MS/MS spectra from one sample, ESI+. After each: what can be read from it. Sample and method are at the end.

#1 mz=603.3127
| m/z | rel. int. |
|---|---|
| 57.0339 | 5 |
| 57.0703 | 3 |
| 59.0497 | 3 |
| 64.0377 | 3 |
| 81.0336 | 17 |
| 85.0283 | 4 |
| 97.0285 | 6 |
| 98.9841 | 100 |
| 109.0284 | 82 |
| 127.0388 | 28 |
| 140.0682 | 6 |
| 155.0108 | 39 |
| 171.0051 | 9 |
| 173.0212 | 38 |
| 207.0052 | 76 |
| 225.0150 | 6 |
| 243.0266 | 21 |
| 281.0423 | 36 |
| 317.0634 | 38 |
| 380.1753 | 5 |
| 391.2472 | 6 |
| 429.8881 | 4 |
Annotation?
Ion formula probably C26H52O13P+. It comes off at 5.8 min.

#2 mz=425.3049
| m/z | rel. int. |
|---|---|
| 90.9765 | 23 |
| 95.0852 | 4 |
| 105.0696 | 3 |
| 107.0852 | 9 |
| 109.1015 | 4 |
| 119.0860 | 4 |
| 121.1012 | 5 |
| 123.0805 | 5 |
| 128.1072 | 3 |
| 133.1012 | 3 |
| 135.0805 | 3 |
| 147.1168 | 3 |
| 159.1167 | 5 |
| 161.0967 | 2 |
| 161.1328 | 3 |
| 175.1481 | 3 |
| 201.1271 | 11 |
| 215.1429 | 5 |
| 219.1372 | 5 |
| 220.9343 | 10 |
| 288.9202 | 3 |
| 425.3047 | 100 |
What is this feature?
Ion formula probably C28H41O3+. This ion alone may not settle the call. It comes off at 5.9 min.

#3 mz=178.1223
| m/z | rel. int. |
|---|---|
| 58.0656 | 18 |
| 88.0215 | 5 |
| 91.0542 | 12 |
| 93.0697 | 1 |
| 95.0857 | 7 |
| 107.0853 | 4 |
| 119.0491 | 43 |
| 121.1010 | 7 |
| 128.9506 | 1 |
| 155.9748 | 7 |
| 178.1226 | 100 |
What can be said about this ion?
Precursor loses C3H9N to 119.0491. Ion C11H16NO+, likely [M]+ of C11H16NO; structure open. It comes off at 6.0 min.
Possible structures for C11H16NO [M]+ (probability): (2-formylphenyl)methyl-trimethylazanium, C[N+](C)(C)Cc1ccccc1C=O, p=26% | trimethyl(phenacyl)azanium, C[N+](C)(C)CC(=O)c1ccccc1, p=14% | (3-formylphenyl)methyl-trimethylazanium, C[N+](C)(C)Cc1cccc(C=O)c1, p=12% | (4-formylphenyl)methyl-trimethylazanium, C[N+](C)(C)Cc1ccc(C=O)cc1, p=10% | not listed, p=38%

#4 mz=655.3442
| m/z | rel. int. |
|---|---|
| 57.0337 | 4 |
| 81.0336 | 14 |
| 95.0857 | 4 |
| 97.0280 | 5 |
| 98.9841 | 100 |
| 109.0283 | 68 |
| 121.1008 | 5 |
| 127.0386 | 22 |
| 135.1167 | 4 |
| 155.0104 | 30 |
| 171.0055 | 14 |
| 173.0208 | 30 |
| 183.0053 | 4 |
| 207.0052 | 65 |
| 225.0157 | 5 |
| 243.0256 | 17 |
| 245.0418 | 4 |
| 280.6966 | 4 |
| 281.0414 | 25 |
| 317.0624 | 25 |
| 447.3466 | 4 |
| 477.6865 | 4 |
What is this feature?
Fragments: 281.0414 C9H14O8P+, 207.0052 C6H8O6P+, 173.0208 C3H10O6P+, 155.0104 C3H8O5P+, 109.0283 C6H5O2+, 98.9841 H4O4P+. Tentatively the lipid PI 21:1 (C30H55O13P, [M+H]+). It comes off at 6.2 min.

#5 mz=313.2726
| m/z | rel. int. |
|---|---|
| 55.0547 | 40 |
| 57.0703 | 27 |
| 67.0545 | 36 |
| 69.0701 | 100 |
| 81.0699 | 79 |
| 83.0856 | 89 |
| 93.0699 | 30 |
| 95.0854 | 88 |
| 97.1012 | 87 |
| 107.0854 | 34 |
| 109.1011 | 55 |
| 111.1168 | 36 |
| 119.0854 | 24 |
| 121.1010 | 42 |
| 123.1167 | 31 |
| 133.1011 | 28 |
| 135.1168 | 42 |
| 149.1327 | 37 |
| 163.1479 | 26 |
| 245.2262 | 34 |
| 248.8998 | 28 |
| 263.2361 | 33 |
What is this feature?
Fragments: 95.0854 C7H11+, 83.0856 C6H11+, 69.0701 C5H9+. Ion C19H37O3+, likely [M+H]+ of C19H36O3; structure open. Likely class: Fatty Acyls. It comes off at 6.0 min.

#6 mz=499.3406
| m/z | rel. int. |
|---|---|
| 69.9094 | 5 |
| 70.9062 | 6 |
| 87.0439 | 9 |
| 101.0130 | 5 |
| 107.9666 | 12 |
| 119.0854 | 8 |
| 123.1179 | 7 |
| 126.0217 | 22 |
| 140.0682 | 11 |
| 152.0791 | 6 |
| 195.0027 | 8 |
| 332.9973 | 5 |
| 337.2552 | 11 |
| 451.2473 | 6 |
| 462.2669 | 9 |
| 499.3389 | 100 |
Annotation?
Small ions: 119.0854 C9H11+, 87.0439 C4H7O2+. It comes off at 5.7 min.

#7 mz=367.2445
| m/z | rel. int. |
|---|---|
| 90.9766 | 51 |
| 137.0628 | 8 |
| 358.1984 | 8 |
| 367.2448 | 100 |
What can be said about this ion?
Ion formula probably C19H36NaO5+. This scan alone may not settle the call. It comes off at 6.0 min.

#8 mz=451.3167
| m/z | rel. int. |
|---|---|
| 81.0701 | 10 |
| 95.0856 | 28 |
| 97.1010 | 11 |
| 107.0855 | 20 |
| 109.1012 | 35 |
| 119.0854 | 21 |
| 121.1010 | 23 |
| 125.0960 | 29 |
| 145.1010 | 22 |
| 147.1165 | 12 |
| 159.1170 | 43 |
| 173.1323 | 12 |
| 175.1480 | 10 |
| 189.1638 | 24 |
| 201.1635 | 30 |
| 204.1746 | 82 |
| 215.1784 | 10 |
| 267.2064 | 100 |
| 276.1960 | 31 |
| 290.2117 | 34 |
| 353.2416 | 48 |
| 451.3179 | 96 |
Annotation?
The ion is C25H43N2O5+. This scan alone may not settle the call. It comes off at 5.5 min.

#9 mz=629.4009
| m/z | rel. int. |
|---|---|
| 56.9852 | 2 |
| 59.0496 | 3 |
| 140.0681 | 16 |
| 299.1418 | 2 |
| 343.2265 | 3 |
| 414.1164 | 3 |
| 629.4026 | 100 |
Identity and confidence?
The ion is C35H58NaO8+. This ion alone may not settle the call. It comes off at 5.3 min.

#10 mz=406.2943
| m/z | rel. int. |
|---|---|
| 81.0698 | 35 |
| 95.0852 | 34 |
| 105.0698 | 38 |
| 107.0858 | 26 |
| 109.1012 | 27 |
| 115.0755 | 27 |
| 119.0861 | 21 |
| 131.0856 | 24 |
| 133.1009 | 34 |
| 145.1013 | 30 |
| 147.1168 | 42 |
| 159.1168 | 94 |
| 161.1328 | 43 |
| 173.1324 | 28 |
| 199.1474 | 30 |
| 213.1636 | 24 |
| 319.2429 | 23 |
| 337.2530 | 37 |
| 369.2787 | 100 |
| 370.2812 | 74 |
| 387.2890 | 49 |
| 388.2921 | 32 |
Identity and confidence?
Ion formula probably C24H40NO4+. It comes off at 5.5 min.

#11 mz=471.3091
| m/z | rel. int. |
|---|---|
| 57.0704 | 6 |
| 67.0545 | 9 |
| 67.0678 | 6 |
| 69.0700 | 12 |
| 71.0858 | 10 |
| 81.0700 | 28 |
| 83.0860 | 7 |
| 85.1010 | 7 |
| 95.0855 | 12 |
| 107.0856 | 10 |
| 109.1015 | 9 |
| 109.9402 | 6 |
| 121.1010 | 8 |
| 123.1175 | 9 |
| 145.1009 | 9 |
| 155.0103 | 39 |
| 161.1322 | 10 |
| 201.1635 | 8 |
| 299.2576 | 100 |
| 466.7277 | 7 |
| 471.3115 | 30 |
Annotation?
Ion C29H43O5+, likely [M+H]+ of C29H42O5; structure open. This scan alone may not settle the call. It comes off at 5.9 min.

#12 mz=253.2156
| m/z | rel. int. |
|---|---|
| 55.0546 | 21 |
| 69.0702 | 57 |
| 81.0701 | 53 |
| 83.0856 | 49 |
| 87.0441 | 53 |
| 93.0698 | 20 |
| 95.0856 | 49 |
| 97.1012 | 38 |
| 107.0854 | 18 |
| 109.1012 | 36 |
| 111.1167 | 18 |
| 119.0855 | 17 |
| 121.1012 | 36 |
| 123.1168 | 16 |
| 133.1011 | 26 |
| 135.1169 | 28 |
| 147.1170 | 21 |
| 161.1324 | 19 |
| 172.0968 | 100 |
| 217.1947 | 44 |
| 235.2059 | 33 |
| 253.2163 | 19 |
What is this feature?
Precursor loses H2O to 235.2059, 2 H2O to 217.1947. Fragments: 95.0856 C7H11+, 87.0441 C4H7O2+, 81.0701 C6H9+, 69.0702 C5H9+. The ion is C16H29O2+. It comes off at 5.4 min.

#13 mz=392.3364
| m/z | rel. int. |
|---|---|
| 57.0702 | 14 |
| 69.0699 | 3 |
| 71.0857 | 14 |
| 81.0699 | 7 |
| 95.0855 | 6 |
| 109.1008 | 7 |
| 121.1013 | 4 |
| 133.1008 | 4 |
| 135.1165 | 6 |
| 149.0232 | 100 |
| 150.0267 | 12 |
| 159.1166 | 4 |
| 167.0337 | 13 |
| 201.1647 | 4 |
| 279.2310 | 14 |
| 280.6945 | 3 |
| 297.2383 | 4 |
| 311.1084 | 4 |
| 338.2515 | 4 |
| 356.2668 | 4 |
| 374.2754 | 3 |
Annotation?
Small ions: 135.1165 C10H15+, 109.1008 C8H13+, 81.0699 C6H9+, 71.0857 C5H11+, 57.0702 C4H9+. It comes off at 5.1 min.

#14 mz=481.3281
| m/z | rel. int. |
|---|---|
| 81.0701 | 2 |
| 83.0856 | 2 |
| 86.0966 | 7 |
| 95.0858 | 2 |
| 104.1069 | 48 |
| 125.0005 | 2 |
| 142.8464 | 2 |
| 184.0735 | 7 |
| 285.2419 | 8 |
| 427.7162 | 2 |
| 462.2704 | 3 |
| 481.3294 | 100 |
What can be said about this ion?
Small ions: 104.1069 C5H14NO+, 86.0966 C5H12N+. Ranked ion formulas (unconfirmed): C26H45N2O6+ (score 0.10, explains 71%). It comes off at 5.9 min.

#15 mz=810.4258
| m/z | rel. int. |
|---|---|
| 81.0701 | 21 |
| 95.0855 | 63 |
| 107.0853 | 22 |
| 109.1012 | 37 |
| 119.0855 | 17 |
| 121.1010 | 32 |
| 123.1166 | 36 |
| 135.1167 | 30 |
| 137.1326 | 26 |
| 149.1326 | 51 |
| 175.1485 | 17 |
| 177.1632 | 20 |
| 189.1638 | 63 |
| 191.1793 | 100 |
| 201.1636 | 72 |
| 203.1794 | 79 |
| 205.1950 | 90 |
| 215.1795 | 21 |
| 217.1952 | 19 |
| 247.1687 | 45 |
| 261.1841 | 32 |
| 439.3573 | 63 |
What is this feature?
Fragment formulas: 205.1950 C15H25+, 203.1794 C15H23+, 201.1636 C15H21+, 191.1793 C14H23+, 189.1638 C14H21+, 95.0855 C7H11+. Ion C41H64NO15+, likely [M+NH4]+ of C41H60O15; structure open. It comes off at 5.8 min.
Possible structures for C41H60O15 [M+NH4]+ (probability): Betavulgaroside II, CC1(C)CCC2(C(=O)O)CCC3(C)C(=CCC4C5(C)CCC(OC6OC(C(=O)O)C7OC(O)(C(=O)O)C(OCC(=O)O)OC7C6O)C(C)(C)C5CCC43C)C2C1, p=19% | CC1(C)CCC2(C(=O)OC3OC(C(=O)O)C(O)C(O)C3O)CCC3(C)C(=CCC4C5(C)CCC(OC6OC(C(=O)O)C(=O)OC6O)C(C)(C)C5CCC43C)C2C1 (in silico), p=4% | not listed, p=77%

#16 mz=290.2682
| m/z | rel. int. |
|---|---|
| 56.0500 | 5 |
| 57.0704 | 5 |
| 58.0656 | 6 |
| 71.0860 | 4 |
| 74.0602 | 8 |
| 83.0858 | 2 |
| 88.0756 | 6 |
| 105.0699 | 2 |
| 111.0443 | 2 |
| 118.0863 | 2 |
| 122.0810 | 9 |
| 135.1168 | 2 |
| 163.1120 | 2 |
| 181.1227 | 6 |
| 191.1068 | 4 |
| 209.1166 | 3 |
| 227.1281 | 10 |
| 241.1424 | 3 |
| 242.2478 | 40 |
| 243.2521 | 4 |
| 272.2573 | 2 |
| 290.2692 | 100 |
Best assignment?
Ion C16H36NO3+, likely [M+H]+ of C16H35NO3; structure open. Likely class: Organonitrogen compounds. It comes off at 5.1 min.
Possible structures for C16H35NO3 [M+H]+ (probability): N,N-bis(2-hydroxyethyl)dodecan-1-amine oxide, CCCCCCCCCCCC[N+]([O-])(CCO)CCO, p=49% | not listed, p=51%

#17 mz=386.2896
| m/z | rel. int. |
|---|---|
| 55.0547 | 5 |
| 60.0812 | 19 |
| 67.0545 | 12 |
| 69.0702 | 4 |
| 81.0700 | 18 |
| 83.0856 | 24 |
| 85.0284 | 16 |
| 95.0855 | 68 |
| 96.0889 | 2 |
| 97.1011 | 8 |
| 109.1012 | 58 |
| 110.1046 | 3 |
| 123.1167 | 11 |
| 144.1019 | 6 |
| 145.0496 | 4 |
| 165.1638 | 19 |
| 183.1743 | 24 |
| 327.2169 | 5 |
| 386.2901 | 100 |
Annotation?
Fragments: 183.1743 C12H23O+, 165.1638 C12H21+, 109.1012 C8H13+, 95.0855 C7H11+, 83.0856 C6H11+, 60.0812 C3H10N+. Ion C21H40NO5+, likely [M+H]+ of C21H39NO5; structure open. It comes off at 5.1 min.

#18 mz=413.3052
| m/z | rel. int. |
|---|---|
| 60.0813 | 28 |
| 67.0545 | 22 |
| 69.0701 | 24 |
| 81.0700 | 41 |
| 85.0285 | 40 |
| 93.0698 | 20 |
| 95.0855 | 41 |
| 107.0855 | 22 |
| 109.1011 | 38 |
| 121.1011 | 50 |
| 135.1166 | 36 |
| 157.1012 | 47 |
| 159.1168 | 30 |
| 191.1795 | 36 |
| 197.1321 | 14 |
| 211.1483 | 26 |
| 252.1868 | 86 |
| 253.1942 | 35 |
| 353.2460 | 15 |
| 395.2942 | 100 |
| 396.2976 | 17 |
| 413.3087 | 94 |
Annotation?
Precursor loses H2O to 395.2942. Small ions: 157.1012 C12H13+, 121.1011 C9H13+, 95.0855 C7H11+, 85.0285 C4H5O2+, 81.0700 C6H9+. It comes off at 5.5 min.

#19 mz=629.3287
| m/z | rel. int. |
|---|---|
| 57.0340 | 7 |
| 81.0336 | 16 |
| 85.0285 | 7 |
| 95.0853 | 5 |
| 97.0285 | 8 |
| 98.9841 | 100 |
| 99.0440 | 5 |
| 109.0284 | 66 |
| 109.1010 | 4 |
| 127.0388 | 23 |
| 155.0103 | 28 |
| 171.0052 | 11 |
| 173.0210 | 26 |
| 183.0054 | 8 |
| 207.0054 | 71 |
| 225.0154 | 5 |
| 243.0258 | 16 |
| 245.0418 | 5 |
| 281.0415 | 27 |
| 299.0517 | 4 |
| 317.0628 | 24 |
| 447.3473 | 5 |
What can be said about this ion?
Small ions: 109.0284 C6H5O2+, 97.0285 C5H5O2+, 85.0285 C4H5O2+, 81.0336 C5H5O+, 57.0340 C3H5O+. Ranked ion formulas (unconfirmed): C28H54O13P+ (score 0.46, explains 97%); C33H50NaO10+ (score 0.21, explains 100%). It comes off at 6.0 min.

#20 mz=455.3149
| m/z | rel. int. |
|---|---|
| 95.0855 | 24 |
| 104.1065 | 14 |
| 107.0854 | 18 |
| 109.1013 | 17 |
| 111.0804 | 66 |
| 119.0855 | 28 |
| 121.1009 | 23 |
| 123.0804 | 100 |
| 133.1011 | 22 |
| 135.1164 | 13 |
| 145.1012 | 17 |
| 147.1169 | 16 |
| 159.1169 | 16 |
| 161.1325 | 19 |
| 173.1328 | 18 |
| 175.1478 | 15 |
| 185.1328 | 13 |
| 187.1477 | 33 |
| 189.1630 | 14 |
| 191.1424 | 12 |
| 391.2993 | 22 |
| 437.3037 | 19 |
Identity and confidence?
Precursor loses H2O to 437.3037, CH2O2 + H2O to 391.2993. Ion C29H43O4+, likely [M+H]+ of C29H42O4; structure open. It comes off at 5.8 min.

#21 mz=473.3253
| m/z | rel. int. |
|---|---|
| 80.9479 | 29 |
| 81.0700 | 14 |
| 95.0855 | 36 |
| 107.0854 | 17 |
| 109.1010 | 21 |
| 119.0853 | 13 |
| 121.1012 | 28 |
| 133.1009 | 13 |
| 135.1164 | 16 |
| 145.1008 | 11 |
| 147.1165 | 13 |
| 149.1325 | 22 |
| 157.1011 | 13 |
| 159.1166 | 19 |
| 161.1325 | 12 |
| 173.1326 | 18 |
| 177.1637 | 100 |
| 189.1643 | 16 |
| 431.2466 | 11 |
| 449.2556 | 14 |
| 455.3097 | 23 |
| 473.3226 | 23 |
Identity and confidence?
Main product ions: 177.1637 C13H21+, 95.0855 C7H11+. Ion C29H45O5+, likely [M+H]+ of C29H44O5; structure open. It comes off at 5.7 min.

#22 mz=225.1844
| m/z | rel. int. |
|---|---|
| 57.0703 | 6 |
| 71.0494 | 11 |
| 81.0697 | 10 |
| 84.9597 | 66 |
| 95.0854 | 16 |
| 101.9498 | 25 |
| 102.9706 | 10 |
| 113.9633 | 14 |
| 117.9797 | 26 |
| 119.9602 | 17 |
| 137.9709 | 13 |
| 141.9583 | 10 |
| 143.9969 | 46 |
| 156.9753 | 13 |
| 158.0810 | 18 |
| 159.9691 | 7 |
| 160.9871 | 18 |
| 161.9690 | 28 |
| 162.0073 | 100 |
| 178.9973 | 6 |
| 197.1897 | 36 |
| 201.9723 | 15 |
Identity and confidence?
Precursor loses CO to 197.1897. Ion formula probably C14H25O2+. This spectrum alone may not be enough to confirm it. Some main peaks are unassigned, so the spectrum may be mixed. It comes off at 6.1 min.

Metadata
Species: Mus musculus
Instrument: Q Exactive
Study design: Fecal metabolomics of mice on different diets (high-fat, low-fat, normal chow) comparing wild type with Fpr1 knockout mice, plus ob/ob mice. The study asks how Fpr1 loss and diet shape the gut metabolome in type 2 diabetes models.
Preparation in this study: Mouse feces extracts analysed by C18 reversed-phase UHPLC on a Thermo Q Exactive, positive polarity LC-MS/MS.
Medium: normal chow diet
Material: feces
Genotype: wild type
Dataset: SEED - Fpr1
